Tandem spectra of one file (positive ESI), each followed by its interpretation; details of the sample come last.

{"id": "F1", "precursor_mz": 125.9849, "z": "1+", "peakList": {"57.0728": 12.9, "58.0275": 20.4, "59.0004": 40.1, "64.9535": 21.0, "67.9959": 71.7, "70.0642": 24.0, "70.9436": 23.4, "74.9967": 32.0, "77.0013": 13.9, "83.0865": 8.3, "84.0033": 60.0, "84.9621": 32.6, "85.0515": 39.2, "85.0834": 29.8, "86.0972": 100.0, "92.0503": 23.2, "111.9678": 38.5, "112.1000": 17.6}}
No confident formula. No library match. RT = 9.3 min

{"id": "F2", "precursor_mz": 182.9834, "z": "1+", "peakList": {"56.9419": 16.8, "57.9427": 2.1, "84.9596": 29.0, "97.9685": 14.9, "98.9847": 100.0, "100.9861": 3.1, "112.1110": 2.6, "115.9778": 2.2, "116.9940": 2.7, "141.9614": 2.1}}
Reads as inorganic or metal-containing ion. RT = 9.3 min

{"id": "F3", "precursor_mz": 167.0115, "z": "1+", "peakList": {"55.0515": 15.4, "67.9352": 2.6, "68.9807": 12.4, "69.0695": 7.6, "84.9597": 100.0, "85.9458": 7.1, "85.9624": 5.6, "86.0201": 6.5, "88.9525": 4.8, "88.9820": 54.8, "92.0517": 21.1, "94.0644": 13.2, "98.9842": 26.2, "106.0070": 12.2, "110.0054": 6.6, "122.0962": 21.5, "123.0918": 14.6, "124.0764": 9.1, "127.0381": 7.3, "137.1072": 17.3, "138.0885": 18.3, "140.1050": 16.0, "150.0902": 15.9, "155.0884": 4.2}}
Reads as inorganic or metal-containing ion. This scan alone may not settle the call. RT = 9.6 min

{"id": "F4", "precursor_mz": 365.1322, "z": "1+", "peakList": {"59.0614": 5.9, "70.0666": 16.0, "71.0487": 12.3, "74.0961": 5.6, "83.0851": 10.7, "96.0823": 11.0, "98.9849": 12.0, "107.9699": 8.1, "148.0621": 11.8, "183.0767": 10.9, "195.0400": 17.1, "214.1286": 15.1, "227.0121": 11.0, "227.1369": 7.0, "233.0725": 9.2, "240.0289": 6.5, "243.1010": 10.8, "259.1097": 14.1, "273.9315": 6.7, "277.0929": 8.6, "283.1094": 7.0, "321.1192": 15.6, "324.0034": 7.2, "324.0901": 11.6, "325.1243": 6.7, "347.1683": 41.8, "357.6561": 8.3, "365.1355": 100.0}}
Fragments with one fitting formula: 83.0851 C6H11+, 74.0961 C4H12N+. No confident formula. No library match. RT = 9.7 min

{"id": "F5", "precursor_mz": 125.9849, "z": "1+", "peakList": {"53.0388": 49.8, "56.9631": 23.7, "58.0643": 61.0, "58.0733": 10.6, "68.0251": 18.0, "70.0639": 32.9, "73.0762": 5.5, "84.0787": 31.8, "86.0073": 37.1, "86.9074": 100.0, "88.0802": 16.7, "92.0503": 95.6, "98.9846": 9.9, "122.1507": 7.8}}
No confident formula. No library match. RT = 9.7 min

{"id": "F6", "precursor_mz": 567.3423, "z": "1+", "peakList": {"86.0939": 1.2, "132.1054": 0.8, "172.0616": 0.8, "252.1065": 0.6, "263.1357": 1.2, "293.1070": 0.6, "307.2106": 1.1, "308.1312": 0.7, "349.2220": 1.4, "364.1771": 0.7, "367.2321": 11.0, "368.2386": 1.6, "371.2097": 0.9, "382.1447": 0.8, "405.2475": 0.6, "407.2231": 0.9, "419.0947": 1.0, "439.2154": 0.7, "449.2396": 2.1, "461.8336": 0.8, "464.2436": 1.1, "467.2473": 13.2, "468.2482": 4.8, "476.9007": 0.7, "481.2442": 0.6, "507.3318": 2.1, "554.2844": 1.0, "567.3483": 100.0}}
[M+Na]+ of C25H48N6O7; a weak lead is CC(=O)N(O)CCCCCNC(=O)CCC(=O)NCCCCCNC(=O)CCC(=O)N(O)CCCCCN or something close to it. Class: Fatty Acyls. This scan alone may not settle the call. RT = 9.8 min.
Fragment ions: 172.0616: C8H6N5+; 252.1065: C8H15N5NaO3+; 368.2386: C15H34N3O7+; 439.2154: C18H32N4NaO7+; 467.2473: C20H36N4NaO7+; 507.3318: C25H43N6O5+ (loss of H5NaO2); 567.3483: C25H48N6NaO7+ (precursor)
Structure candidates for C25H48N6O7 [M+Na]+, most likely first: CC(=O)NCCCCCNC(=O)CCC(=O)N(O)CCCCCNC(=O)CCC(=O)N(O)CCCCCN (16%); CC(=O)N(O)CCCCCNC(=O)CCC(=O)NCCCCCNC(=O)CCC(=O)N(O)CCCCCN (9%); CC(=O)N(O)CCCCCNC(=O)CCC(=O)N(O)CCCCCNC(=O)CCC(=O)NCCCCCN (8%); something else (67%)

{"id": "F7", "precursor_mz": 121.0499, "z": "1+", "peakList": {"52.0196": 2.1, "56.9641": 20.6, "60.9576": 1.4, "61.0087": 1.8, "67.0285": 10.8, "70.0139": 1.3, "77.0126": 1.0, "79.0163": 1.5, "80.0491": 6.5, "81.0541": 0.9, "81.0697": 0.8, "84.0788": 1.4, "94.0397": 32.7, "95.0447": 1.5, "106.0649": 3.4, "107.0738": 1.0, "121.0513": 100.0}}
[M+H]+ of C5H4N4; best candidate, uncertain: Purine, c1ncc2nc[nH]c2n1. This scan alone may not settle the call. RT = 9.8 min.
Fragment ions: 67.0285: C3H3N2+ (loss of C2H2N2); 94.0397: C4H4N3+ (loss of HCN); 121.0513: C5H5N4+ (precursor)
Structure candidates for C5H4N4 [M+H]+, most likely first: Purine, c1ncc2nc[nH]c2n1 (67%); 2-(1H-azirin-2-yl)-1,3,5-triazine, C1=C(c2ncncn2)N1 (5%); 1H-pyrrolo[2,3-d]imidazol-5-imine, N=C1C=c2[nH]cnc2=N1 (5%); 2,4,7,8-tetrazabicyclo[4.2.1]nona-1(8),2,4,6(9)-tetraene, C1=NC=Nc2cc1[nH]n2 (3%); something else (20%)

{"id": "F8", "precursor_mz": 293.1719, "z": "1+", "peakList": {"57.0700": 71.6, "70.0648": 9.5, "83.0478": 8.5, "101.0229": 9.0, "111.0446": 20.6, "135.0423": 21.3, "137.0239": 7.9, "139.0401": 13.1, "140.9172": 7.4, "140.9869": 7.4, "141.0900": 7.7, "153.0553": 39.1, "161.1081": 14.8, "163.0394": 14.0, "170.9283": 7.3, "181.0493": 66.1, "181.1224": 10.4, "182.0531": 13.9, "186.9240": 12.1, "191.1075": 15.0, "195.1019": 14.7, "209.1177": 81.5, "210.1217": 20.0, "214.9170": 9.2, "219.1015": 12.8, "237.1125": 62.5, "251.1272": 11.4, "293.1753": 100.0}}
Mass differences fit C3H6 to 251.1272, C4H8 to 237.1125. Fragments with one fitting formula: 111.0446 C6H7O2+, 101.0229 C4H5O3+, 70.0648 C4H8N+, 57.0700 C4H9+. No confident formula. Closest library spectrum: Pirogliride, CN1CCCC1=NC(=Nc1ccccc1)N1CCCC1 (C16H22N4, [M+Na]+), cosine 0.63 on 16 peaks; too weak to name it. RT = 9.9 min

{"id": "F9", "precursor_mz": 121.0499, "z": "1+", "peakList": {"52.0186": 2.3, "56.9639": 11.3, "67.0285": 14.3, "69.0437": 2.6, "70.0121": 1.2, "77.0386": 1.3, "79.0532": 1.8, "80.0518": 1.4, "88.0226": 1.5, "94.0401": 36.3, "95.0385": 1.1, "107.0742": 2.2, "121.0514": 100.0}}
Likely Purine, c1ncc2nc[nH]c2n1 (C5H4N4, [M+H]+). RT = 10.1 min.
Fragment ions: 52.0186: C3H2N+ (loss of C2H3N3); 67.0285: C3H3N2+ (loss of C2H2N2); 94.0401: C4H4N3+ (loss of HCN); 121.0514: C5H5N4+ (precursor)
Structure candidates for C5H4N4 [M+H]+, most likely first: Purine, c1ncc2nc[nH]c2n1 (71%); 2,4,7,8-tetrazabicyclo[4.2.1]nona-1(8),2,4,6(9)-tetraene, C1=NC=Nc2cc1[nH]n2 (3%); something else (26%)

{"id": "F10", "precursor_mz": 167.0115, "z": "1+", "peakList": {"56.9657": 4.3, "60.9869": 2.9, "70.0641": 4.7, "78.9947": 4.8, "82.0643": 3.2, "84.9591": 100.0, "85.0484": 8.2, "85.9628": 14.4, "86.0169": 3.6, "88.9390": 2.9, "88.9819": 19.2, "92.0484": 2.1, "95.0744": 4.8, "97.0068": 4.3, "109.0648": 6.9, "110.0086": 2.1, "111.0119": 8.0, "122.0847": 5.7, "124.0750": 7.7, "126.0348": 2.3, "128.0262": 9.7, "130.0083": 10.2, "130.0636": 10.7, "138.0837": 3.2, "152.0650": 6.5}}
Reads as inorganic or metal-containing ion. This scan alone may not settle the call. RT = 10.2 min

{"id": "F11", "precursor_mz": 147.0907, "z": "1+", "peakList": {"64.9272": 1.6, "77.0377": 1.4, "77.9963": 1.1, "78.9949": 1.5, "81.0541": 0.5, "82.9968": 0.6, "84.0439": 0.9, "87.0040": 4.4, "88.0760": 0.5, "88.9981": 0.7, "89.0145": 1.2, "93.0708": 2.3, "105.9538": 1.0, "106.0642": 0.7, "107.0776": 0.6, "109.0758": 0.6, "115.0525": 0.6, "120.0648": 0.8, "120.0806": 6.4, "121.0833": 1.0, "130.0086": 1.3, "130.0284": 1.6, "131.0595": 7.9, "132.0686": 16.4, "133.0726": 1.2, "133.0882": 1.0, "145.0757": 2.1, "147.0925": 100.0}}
[M+H]+ of C9H10N2; best candidate, uncertain: Dimethylbenzimidazole, Cc1cc2nc[nH]c2cc1C. This scan alone may not settle the call. RT = 10.3 min.
Fragment ions: 77.0377: C6H5+ (loss of C3H6N2); 93.0708: C7H9+ (loss of C2H2N2); 120.0806: C8H10N+ (loss of HCN); 131.0595: C8H7N2+ (loss of CH4); 132.0686: C8H8N2+•; 147.0925: C9H11N2+ (precursor)
Structure candidates for C9H10N2 [M+H]+, most likely first: Dimethylbenzimidazole, Cc1cc2nc[nH]c2cc1C (57%); something else (43%)

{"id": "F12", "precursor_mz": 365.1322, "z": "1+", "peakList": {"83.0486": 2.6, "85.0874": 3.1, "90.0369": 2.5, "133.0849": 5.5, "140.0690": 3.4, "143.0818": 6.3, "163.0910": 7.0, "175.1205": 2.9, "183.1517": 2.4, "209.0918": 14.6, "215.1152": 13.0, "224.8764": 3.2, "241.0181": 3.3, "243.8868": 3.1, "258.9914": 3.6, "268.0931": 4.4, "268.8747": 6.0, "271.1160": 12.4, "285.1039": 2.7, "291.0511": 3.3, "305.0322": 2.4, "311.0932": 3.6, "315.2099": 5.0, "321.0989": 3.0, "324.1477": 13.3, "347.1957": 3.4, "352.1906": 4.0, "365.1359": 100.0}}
Best ion formula, uncertain: C20H22NaO5+. This scan alone may not settle the call. RT = 10.3 min

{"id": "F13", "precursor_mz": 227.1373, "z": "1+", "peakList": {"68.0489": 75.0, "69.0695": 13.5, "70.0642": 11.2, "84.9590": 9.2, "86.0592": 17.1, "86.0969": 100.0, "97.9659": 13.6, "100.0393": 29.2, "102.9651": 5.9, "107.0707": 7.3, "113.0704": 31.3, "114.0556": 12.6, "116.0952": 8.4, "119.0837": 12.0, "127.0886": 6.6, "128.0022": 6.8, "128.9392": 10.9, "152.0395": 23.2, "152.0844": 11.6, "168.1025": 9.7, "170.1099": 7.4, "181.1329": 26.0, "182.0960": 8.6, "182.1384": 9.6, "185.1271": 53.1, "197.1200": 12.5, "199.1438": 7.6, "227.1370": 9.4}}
Ion C11H19N2O3+, likely [M+H]+ of C11H18N2O3; structure open. Class: Carboxylic acids and derivatives. RT = 10.4 min.
Fragment ions: 68.0489: C4H6N+; 69.0695: C5H9+; 86.0592: C4H8NO+; 86.0969: C5H12N+; 100.0393: C4H6NO2+; 107.0707: C4H11O3+; 113.0704: C5H9N2O+; 114.0556: C5H8NO2+; 168.1025: C9H14NO2+ (loss of C2H5NO); 181.1329: C10H17N2O+ (loss of CH2O2); 199.1438: C10H19N2O2+ (loss of CO); 227.1370: C11H19N2O3+ (precursor)

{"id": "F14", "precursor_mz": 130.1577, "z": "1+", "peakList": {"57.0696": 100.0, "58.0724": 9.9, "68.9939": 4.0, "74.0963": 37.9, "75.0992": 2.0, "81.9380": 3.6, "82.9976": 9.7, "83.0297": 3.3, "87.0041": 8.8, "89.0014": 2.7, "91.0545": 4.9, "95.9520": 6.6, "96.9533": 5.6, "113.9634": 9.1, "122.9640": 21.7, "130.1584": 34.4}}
Best ion formula, uncertain: C8H20N+. RT = 10.5 min.
Fragment ions: 57.0696: C4H9+ (loss of C4H11N); 74.0963: C4H12N+ (loss of C4H8); 130.1584: C8H20N+ (precursor)

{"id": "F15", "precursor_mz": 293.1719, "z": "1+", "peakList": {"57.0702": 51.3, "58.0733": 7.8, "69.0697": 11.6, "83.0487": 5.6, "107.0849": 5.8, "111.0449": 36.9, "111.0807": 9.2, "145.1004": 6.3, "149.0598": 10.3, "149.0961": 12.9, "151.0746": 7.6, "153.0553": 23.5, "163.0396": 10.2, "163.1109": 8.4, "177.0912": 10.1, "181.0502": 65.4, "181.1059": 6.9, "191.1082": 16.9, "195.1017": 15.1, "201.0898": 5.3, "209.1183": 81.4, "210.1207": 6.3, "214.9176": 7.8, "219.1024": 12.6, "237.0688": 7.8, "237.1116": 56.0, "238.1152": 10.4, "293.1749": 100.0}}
Best ion formula, uncertain: C17H25O4+. This scan alone may not settle the call. RT = 10.6 min.
Fragment ions: 57.0702: C4H9+; 69.0697: C5H9+; 83.0487: C5H7O+; 107.0849: C8H11+; 111.0449: C6H7O2+; 111.0807: C7H11O+; 145.1004: C11H13+; 149.0598: C9H9O2+; 149.0961: C10H13O+; 151.0746: C9H11O2+; 153.0553: C8H9O3+; 163.0396: C9H7O3+; 163.1109: C11H15O+; 177.0912: C11H13O2+; 181.0502: C9H9O4+; 195.1017: C11H15O3+ (loss of C6H10O); 209.1183: C12H17O3+ (loss of C5H8O); 219.1024: C13H15O3+ (loss of C4H10O); 237.1116: C13H17O4+ (loss of C4H8); 293.1749: C17H25O4+ (precursor)

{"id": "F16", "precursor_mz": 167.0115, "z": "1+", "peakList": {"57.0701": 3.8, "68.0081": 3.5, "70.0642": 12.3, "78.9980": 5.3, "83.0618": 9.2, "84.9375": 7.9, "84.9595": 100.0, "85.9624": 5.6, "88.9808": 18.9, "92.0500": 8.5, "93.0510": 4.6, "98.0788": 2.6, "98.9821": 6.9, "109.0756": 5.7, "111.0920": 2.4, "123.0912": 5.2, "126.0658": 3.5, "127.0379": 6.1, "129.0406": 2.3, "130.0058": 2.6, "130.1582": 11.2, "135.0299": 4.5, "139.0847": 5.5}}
Reads as inorganic or metal-containing ion. This scan alone may not settle the call. RT = 10.6 min

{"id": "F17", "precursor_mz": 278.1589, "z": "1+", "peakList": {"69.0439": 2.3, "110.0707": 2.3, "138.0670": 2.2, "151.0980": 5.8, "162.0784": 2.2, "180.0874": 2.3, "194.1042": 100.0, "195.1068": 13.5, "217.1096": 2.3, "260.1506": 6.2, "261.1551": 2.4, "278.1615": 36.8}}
Ion C13H20N5O2+, likely [M+H]+ of C13H19N5O2; structure open. RT = 10.7 min.
Fragment ions: 151.0980: C7H11N4+; 194.1042: C8H12N5O+ (loss of C5H8O); 260.1506: C13H18N5O+ (loss of H2O); 278.1615: C13H20N5O2+ (precursor)

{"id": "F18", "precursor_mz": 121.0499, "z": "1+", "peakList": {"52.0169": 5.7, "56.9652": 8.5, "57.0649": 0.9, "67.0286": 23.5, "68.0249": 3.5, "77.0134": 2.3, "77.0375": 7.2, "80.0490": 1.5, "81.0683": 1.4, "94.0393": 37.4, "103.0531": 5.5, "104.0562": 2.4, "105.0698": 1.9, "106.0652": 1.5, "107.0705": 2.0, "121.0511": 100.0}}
[M+H]+ of C5H4N4; best candidate, uncertain: Purine, c1ncc2nc[nH]c2n1. RT = 10.7 min.
Fragment ions: 67.0286: C3H3N2+ (loss of C2H2N2); 77.0134: C4HN2+ (loss of CH4N2); 94.0393: C4H4N3+ (loss of HCN); 121.0511: C5H5N4+ (precursor)
Structure candidates for C5H4N4 [M+H]+, most likely first: Purine, c1ncc2nc[nH]c2n1 (68%); 2,4,7,8-tetrazabicyclo[4.2.1]nona-1(8),2,4,6(9)-tetraene, C1=NC=Nc2cc1[nH]n2 (3%); something else (29%)

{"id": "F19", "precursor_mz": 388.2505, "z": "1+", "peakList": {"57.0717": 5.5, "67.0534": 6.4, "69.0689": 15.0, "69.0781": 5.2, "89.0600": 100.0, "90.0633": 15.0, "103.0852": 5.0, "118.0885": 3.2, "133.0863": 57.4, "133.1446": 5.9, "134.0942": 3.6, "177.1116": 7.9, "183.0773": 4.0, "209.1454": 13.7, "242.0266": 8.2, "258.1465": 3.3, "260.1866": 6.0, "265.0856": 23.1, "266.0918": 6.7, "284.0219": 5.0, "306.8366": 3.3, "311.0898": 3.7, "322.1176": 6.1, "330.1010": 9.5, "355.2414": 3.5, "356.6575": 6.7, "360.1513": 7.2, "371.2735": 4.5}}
Likely Octaethylene glycol, OCCOCCOCCOCCOCCOCCOCCOCCO (C16H34O9, [M+NH4]+). RT = 10.7 min.
Fragment ions: 67.0534: C5H7+; 89.0600: C4H9O2+ from *CCOCCO; 133.0863: C6H13O3+ from *CCOCCOCCO; 177.1116: C8H17O4+ from *CCOCCOCCOCCO; 260.1866: C13H26NO4+
Structure candidates for C16H34O9 [M+NH4]+, most likely first: Octaethylene glycol, OCCOCCOCCOCCOCCOCCOCCOCCO (83%); something else (17%)

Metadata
Species: Streptomyces sp.
Preparation in this study: Extracts of broth and mycelium from cultures in medium A and GYM, some with XAD resin; Agilent 6550 Q-TOF LC-MS; data converted to mzXML.
Sample: material: culture broth; extract: XAD resin adsorption; strain: CBMAI 2043
Project: Endophytic Streptomyces sp. CBMAI 2043
Keywords: Streptomyces, endophytic, Citrus
